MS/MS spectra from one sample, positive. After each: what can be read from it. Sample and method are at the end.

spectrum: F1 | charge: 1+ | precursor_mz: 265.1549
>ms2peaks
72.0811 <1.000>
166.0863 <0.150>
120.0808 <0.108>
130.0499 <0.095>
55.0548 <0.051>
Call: Likely Valylphenylalanine, CC(C)C(N)C(=O)NC(Cc1ccccc1)C(=O)O or a close isomer (C14H20N2O3, [M+H]+). Likely class: Carboxylic acids and derivatives. Eluted at 109 s.
Peak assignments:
  166.0863 C9H12NO2+ (C5H9NO lost)
  130.0499 C5H8NO3+
  120.0808 C8H10N+
  72.0811 C4H10N+
  55.0548 C4H7+
Chance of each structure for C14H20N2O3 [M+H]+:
  0.72 Valylphenylalanine, CC(C)C(N)C(=O)NC(Cc1ccccc1)C(=O)O
  0.28 other

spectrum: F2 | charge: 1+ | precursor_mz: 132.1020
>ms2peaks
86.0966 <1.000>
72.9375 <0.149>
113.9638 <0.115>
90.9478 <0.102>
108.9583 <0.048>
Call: [M+H]+ of C6H13NO2; a weak lead is Isoleucine, CCC(C)C(N)C(=O)O or something close to it. Likely class: Carboxylic acids and derivatives. Eluted at 97 s.
Peak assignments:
  86.0966 C5H12N+ (CH2O2 lost)
Chance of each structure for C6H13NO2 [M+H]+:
  0.53 Isoleucine, CCC(C)C(N)C(=O)O
  0.06 Leucine, CC(C)CC(N)C(=O)O
  0.41 other

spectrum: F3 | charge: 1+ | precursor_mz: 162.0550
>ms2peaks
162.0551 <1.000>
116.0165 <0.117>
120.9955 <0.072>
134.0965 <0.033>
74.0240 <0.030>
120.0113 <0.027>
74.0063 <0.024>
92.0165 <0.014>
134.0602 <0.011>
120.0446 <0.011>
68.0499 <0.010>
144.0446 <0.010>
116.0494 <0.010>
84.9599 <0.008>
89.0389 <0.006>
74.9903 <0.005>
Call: Ion formula probably C9H8NO2+. Eluted at 110 s.

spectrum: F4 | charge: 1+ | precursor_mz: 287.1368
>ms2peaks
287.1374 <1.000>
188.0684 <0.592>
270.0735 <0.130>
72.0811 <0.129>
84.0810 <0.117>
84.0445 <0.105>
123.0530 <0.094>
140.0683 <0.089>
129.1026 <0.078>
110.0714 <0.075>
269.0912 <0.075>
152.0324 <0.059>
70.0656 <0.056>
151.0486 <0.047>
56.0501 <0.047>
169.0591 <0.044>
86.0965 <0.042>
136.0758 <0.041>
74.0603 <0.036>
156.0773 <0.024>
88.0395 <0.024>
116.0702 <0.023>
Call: [M+Na]+ of C14H20N2O3; a weak lead is Valylphenylalanine, CC(C)C(N)C(=O)NC(Cc1ccccc1)C(=O)O or something close to it. Another ion of the same compound would help confirm this. Eluted at 111 s.
Peak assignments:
  287.1374 C14H20N2NaO3+ precursor
  188.0684 C9H11NNaO2+ (C5H9NO lost)
  169.0591 C5H10N2NaO3+
  152.0324 C5H7NNaO3+
  151.0486 C5H8N2NaO2+
  140.0683 C5H11NNaO2+
  136.0758 C8H10NO+
  129.1026 C6H13N2O+
  123.0530 C4H8N2NaO+
  88.0395 C3H6NO2+
  86.0965 C5H12N+
  84.0810 C5H10N+
  84.0445 C4H6NO+
  74.0603 C3H8NO+
  72.0811 C4H10N+
  70.0656 C4H8N+
  56.0501 C3H6N+

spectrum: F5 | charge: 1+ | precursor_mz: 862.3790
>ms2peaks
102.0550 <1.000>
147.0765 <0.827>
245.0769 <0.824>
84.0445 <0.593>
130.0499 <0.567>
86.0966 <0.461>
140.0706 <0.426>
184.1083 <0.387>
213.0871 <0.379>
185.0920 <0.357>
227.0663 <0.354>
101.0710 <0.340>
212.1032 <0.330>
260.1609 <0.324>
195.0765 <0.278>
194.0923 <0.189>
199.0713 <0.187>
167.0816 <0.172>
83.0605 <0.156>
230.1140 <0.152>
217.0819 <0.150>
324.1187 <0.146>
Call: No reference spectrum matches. No confident formula. By mass alone: 167.0816 C8H11N2O2+, 147.0765 C5H11N2O3+, 140.0706 C7H10NO2+, 130.0499 C5H8NO3+, 102.0550 C4H8NO2+, 101.0710 C4H9N2O+, 86.0966 C5H12N+, 84.0445 C4H6NO+, 83.0605 C4H7N2+. Possible markers: 86.0966 (leucine or isoleucine immonium), 84.0445 (glutamate or glutamine fragment). Eluted at 73 s.

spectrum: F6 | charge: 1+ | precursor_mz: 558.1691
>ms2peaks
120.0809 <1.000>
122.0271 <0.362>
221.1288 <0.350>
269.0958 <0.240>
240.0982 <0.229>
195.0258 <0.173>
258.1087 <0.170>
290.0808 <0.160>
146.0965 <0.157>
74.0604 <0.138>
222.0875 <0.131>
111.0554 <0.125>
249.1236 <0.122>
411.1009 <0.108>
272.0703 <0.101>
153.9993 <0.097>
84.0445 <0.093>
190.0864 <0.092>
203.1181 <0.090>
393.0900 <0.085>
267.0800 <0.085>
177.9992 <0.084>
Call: Likely formula C22H31N5O8S2 ([M+H]+, ion C22H32N5O8S2+). Eluted at 124 s.
Peak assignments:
  249.1236 C13H17N2O3+
  240.0982 C10H14N3O4+
  222.0875 C10H12N3O3+
  221.1288 C12H17N2O2+
  203.1181 C12H15N2O+
  190.0864 C11H12NO2+
  146.0965 C10H12N+
  122.0271 C3H8NO2S+
  120.0809 C8H10N+
  111.0554 C5H7N2O+
  84.0445 C4H6NO+
  74.0604 C3H8NO+
Chance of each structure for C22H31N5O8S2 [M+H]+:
  0.10 CC(O)C1NC(=O)C(CO)NC(=O)C(N)CSSCC(C(=O)O)NC(=O)C(Cc2ccccc2)NC1=O (in silico)
  0.90 other

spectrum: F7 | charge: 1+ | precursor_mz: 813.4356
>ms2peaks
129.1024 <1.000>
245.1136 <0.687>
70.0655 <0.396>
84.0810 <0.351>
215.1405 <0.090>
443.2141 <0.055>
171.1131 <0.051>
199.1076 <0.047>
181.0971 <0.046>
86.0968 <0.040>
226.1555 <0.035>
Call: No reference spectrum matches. No confident formula. By mass alone: 171.1131 C8H15N2O2+, 129.1024 C6H13N2O+, 84.0810 C5H10N+, 70.0655 C4H8N+. Possible markers: 84.0810 (lysine or pipecolate immonium), 70.0655 (proline immonium). Eluted at 113 s.

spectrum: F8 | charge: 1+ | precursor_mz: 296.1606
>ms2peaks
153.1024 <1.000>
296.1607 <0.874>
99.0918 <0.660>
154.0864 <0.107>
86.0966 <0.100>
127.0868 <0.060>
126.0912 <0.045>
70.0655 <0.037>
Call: Ion formula probably C14H22N3O4+. Eluted at 95 s.
Peak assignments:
  296.1607 C14H22N3O4+ precursor
  154.0864 C8H12NO2+
  153.1024 C8H13N2O+
  127.0868 C6H11N2O+
  126.0912 C7H12NO+
  99.0918 C5H11N2+
  86.0966 C5H12N+

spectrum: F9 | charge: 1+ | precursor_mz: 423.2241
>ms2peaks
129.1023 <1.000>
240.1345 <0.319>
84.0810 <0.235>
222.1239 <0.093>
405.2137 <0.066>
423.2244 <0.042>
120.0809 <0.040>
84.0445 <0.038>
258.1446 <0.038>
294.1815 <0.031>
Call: Likely Glu-Lys-Phe, NCCCCC(NC(=O)C(N)CCC(=O)O)C(=O)NC(Cc1ccccc1)C(=O)O or a close isomer (C20H30N4O6, [M+H]+). Eluted at 141 s.
Peak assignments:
  423.2244 C20H31N4O6+ precursor
  405.2137 C20H29N4O5+ (H2O lost)
  240.1345 C11H18N3O3+
  222.1239 C11H16N3O2+
  129.1023 C6H13N2O+
  84.0810 C5H10N+
Chance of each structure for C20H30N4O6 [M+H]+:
  0.75 Glu-Lys-Phe, NCCCCC(NC(=O)C(N)CCC(=O)O)C(=O)NC(Cc1ccccc1)C(=O)O
  0.25 other

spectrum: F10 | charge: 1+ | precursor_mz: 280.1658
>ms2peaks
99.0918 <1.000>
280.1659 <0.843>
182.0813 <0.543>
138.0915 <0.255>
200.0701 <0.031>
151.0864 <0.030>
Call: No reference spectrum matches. Tentative formulas, best first: C14H22N3O3+, score 0.75. Top candidate: [M+H]+ of C14H21N3O3. Under C14H22N3O3+: fragment formulas: 182.0813 C9H12NO3+, 138.0915 C8H12NO+, 99.0918 C5H11N2+. Eluted at 80 s.

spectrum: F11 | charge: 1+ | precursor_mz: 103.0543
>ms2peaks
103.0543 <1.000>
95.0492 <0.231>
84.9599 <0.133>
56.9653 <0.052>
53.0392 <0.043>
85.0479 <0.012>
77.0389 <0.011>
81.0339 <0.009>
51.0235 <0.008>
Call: Ion formula probably C8H7+. Another ion of the same compound would help confirm this. Eluted at 119 s.

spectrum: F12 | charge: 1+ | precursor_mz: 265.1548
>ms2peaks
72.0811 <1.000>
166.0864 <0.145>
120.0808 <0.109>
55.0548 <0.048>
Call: Likely Valylphenylalanine, CC(C)C(N)C(=O)NC(Cc1ccccc1)C(=O)O or a close isomer (C14H20N2O3, [M+H]+). Likely class: Carboxylic acids and derivatives. Eluted at 130 s.
Peak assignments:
  166.0864 C9H12NO2+ (C5H9NO lost)
  120.0808 C8H10N+
  72.0811 C4H10N+
  55.0548 C4H7+
Chance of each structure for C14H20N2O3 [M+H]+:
  0.77 Valylphenylalanine, CC(C)C(N)C(=O)NC(Cc1ccccc1)C(=O)O
  0.23 other

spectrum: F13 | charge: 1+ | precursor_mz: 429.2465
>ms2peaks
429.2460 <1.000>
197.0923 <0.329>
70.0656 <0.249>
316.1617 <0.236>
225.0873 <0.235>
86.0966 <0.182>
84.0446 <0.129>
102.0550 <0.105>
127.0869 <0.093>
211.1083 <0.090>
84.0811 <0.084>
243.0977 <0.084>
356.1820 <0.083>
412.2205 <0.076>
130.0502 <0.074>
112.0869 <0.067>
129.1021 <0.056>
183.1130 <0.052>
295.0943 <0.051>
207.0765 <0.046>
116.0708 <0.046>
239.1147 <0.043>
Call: Ion formula probably C18H33N6O6+. Eluted at 103 s.
Peak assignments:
  429.2460 C18H33N6O6+ precursor
  412.2205 C18H30N5O6+ (NH3 lost)
  356.1820 C16H26N3O6+ (C2H7N3 lost)
  316.1617 C12H22N5O5+
  243.0977 C10H15N2O5+
  239.1147 C10H15N4O3+
  225.0873 C10H13N2O4+
  211.1083 C10H15N2O3+
  207.0765 C10H11N2O3+
  197.0923 C9H13N2O3+
  183.1130 C9H15N2O2+
  130.0502 C5H8NO3+
  129.1021 C6H13N2O+
  127.0869 C6H11N2O+
  116.0708 C5H10NO2+
  112.0869 C5H10N3+
  102.0550 C4H8NO2+
  86.0966 C5H12N+
  84.0811 C5H10N+
  84.0446 C4H6NO+
  70.0656 C4H8N+

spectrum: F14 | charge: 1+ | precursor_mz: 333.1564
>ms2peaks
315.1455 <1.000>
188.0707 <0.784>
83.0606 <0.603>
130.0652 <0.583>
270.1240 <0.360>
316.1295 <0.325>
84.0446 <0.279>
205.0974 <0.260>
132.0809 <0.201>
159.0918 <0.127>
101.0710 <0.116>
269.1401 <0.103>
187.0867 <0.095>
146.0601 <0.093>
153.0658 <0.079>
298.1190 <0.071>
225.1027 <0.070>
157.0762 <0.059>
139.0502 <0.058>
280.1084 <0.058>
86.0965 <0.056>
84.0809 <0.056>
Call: [M+H]+ of C16H20N4O4; a weak lead is Glutaminyl-tryptophan, NC(=O)CCC(N)C(=O)NC(Cc1c[nH]c2ccccc12)C(=O)O or something close to it. Eluted at 99 s.
Peak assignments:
  316.1295 C16H18N3O4+ (NH3 lost)
  315.1455 C16H19N4O3+ (H2O lost)
  298.1190 C16H16N3O3+ (H2O + NH3 lost)
  280.1084 C16H14N3O2+ (2 H2O + NH3 lost)
  270.1240 C15H16N3O2+ (CH5NO2 lost)
  269.1401 C15H17N4O+ (CH2O2 + H2O lost)
  225.1027 C14H13N2O+
  205.0974 C11H13N2O2+
  188.0707 C11H10NO2+
  187.0867 C11H11N2O+
  159.0918 C10H11N2+
  157.0762 C10H9N2+
  153.0658 C7H9N2O2+
  146.0601 C9H8NO+
  139.0502 C6H7N2O2+
  132.0809 C9H10N+
  130.0652 C9H8N+
  101.0710 C4H9N2O+
  86.0965 C5H12N+
  84.0809 C5H10N+
  84.0446 C4H6NO+
  83.0606 C4H7N2+
Chance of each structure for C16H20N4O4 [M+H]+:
  0.65 Glutaminyl-tryptophan, NC(=O)CCC(N)C(=O)NC(Cc1c[nH]c2ccccc12)C(=O)O
  0.04 NC(=O)C(N)CCC(=O)NC(Cc1c[nH]c2ccccc12)C(=O)O
  0.31 other

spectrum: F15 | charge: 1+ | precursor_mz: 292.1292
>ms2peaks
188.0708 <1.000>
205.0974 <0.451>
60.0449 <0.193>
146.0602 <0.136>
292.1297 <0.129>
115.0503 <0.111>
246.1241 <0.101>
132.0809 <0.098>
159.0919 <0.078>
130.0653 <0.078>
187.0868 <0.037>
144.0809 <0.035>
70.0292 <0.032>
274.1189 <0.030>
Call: Likely NC(CO)C(=O)NC(Cc1c[nH]c2ccccc12)C(=O)O or a close isomer (C14H17N3O4, [M+H]+). Likely class: Carboxylic acids and derivatives. Eluted at 110 s.
Peak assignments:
  292.1297 C14H18N3O4+ precursor
  246.1241 C13H16N3O2+ (CH2O2 lost)
  205.0974 C11H13N2O2+ (C3H5NO2 lost)
  188.0708 C11H10NO2+
  159.0919 C10H11N2+
  146.0602 C9H8NO+
  132.0809 C9H10N+
  130.0653 C9H8N+
  115.0503 C4H7N2O2+
  60.0449 C2H6NO+
Chance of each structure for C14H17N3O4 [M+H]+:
  0.74 NC(CO)C(=O)NC(Cc1c[nH]c2ccccc12)C(=O)O
  0.26 other

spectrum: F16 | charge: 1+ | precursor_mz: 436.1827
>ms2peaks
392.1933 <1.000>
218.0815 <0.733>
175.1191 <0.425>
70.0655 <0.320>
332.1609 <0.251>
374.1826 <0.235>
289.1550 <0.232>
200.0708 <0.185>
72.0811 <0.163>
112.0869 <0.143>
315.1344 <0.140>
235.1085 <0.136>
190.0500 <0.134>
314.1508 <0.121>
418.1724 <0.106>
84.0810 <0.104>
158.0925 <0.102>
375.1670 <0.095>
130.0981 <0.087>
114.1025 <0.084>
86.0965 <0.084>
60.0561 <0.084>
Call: Ion formula probably C19H26N5O7+. Eluted at 75 s.
Peak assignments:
  418.1724 C19H24N5O6+ (H2O lost)
  392.1933 C18H26N5O5+ (CO2 lost)
  375.1670 C18H23N4O5+ (CH3NO2 lost)
  374.1826 C18H24N5O4+ (CH2O3 lost)
  332.1609 C17H22N3O4+
  315.1344 C17H19N2O4+
  314.1508 C17H20N3O3+
  289.1550 C16H21N2O3+
  235.1085 C12H15N2O3+
  218.0815 C12H12NO3+
  200.0708 C12H10NO2+
  190.0500 C10H8NO3+
  175.1191 C6H15N4O2+
  158.0925 C6H12N3O2+
  130.0981 C5H12N3O+
  114.1025 C5H12N3+
  112.0869 C5H10N3+
  86.0965 C5H12N+
  84.0810 C5H10N+
  72.0811 C4H10N+
  70.0655 C4H8N+

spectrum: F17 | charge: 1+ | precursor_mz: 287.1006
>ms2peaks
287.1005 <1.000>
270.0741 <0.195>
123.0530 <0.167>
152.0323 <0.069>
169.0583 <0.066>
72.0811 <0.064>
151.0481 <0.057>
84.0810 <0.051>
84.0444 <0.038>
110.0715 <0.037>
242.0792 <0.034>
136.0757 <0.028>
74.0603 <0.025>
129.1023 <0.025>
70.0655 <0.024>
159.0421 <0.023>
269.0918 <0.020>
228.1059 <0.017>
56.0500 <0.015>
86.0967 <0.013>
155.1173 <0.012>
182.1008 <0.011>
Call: [M+Na]+ of C13H16N2O4, probably Phenylacetylglutamine, NC(=O)CCC(NC(=O)Cc1ccccc1)C(=O)O. Likely class: Carboxylic acids and derivatives. Eluted at 96 s.
Peak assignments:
  287.1005 C13H16N2NaO4+ precursor
  270.0741 C13H13NNaO4+ (NH3 lost)
  242.0792 C12H13NNaO3+ (CH3NO lost)
  169.0583 C5H10N2NaO3+
  159.0421 C8H8NaO2+
  152.0323 C5H7NNaO3+
  151.0481 C5H8N2NaO2+
  136.0757 C8H10NO+ (piece *NC(=O)Cc1ccccc1)
  129.1023 C6H13N2O+
  123.0530 C4H8N2NaO+
  86.0967 C5H12N+
  84.0810 C5H10N+
  84.0444 C4H6NO+
  74.0603 C3H8NO+
  72.0811 C4H10N+
  70.0655 C4H8N+
  56.0500 C3H6N+
Chance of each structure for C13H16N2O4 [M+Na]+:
  0.89 Phenylacetylglutamine, NC(=O)CCC(NC(=O)Cc1ccccc1)C(=O)O
  0.11 other

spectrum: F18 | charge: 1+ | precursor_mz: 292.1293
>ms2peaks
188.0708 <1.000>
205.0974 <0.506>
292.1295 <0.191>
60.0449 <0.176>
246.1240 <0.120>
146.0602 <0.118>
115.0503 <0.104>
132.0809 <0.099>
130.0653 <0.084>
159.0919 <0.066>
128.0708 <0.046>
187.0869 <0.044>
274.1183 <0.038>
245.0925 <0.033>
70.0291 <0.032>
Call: Likely NC(CO)C(=O)NC(Cc1c[nH]c2ccccc12)C(=O)O or a close isomer (C14H17N3O4, [M+H]+). Likely class: Carboxylic acids and derivatives. Eluted at 90 s.
Peak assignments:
  292.1295 C14H18N3O4+ precursor
  246.1240 C13H16N3O2+ (CH2O2 lost)
  205.0974 C11H13N2O2+ (C3H5NO2 lost)
  188.0708 C11H10NO2+
  187.0869 C11H11N2O+
  159.0919 C10H11N2+
  146.0602 C9H8NO+
  132.0809 C9H10N+
  130.0653 C9H8N+
  128.0708 C6H10NO2+
  115.0503 C4H7N2O2+
  60.0449 C2H6NO+
Chance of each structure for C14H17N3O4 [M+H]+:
  0.74 NC(CO)C(=O)NC(Cc1c[nH]c2ccccc12)C(=O)O
  0.26 other

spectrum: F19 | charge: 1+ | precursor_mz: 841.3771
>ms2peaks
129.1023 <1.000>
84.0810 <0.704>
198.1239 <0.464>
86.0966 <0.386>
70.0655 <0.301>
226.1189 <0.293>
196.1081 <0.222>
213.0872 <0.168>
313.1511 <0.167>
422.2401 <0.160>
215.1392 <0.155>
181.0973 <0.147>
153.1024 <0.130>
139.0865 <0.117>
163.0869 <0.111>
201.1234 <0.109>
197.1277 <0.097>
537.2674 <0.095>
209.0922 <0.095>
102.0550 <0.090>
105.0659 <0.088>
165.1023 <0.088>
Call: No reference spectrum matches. No confident formula. By mass alone: 165.1023 C9H13N2O+, 153.1024 C8H13N2O+, 139.0865 C7H11N2O+, 129.1023 C6H13N2O+, 105.0659 C3H9N2O2+, 102.0550 C4H8NO2+, 86.0966 C5H12N+, 84.0810 C5H10N+, 70.0655 C4H8N+. Possible markers: 86.0966 (leucine or isoleucine immonium), 84.0810 (lysine or pipecolate immonium), 70.0655 (proline immonium). Eluted at 137 s.

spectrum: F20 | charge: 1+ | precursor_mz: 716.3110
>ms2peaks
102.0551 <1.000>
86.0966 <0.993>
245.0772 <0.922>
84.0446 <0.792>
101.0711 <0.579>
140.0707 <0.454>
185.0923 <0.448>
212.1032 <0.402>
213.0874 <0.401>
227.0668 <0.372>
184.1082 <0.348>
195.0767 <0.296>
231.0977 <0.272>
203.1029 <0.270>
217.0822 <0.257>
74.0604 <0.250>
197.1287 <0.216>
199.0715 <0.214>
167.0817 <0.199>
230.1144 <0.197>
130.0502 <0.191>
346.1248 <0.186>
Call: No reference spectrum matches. No confident formula. By mass alone: 167.0817 C8H11N2O2+, 140.0707 C7H10NO2+, 130.0502 C5H8NO3+, 102.0551 C4H8NO2+, 101.0711 C4H9N2O+, 86.0966 C5H12N+, 84.0446 C4H6NO+, 74.0604 C3H8NO+. Possible markers: 86.0966 (leucine or isoleucine immonium), 84.0446 (glutamate or glutamine fragment). Eluted at 76 s.

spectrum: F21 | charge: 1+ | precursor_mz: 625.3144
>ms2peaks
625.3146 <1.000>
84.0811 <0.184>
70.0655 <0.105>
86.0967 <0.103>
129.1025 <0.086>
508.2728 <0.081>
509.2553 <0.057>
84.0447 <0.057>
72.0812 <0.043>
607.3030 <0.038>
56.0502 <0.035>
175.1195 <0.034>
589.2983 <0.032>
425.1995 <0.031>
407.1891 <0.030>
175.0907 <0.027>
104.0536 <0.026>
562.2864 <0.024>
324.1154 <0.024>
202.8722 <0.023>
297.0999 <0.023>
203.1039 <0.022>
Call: Likely formula C26H46N6O10 ([M+Na]+, ion C26H46N6NaO10+). Another ion of the same compound would help confirm this. Eluted at 134 s.
Peak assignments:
  625.3146 C26H46N6NaO10+ precursor
  562.2864 C25H41N5NaO8+ (CH5NO2 lost)
  509.2553 C17H38N6NaO10+
  425.1995 C14H29N6O9+
  324.1154 C9H18N5O8+
  175.1195 C6H15N4O2+
  129.1025 C6H13N2O+
  86.0967 C5H12N+
  84.0811 C5H10N+
  84.0447 C4H6NO+
  72.0812 C4H10N+
  70.0655 C4H8N+
  56.0502 C3H6N+

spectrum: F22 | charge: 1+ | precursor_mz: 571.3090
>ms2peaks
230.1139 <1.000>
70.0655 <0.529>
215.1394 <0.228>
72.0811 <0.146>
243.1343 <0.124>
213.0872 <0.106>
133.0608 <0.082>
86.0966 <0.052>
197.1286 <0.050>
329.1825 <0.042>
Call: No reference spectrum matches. No confident formula. By mass alone: 86.0966 C5H12N+, 72.0811 C4H10N+, 70.0655 C4H8N+. Possible markers: 70.0655 (proline immonium). Eluted at 132 s.

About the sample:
Study organism: Bacteria
Acquired on: Q Exactive
Preparation in this study: Methanol extraction of cultures; C18 reversed-phase UHPLC, Thermo Q Exactive, positive polarity data-dependent LC-MS/MS.
Study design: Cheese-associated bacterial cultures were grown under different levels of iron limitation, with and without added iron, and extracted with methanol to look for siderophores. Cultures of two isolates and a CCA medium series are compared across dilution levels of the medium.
Strain: JB182
Project: Cheese culture extracts 20190516
Keywords: cheese, bacteria, siderophore
Accession: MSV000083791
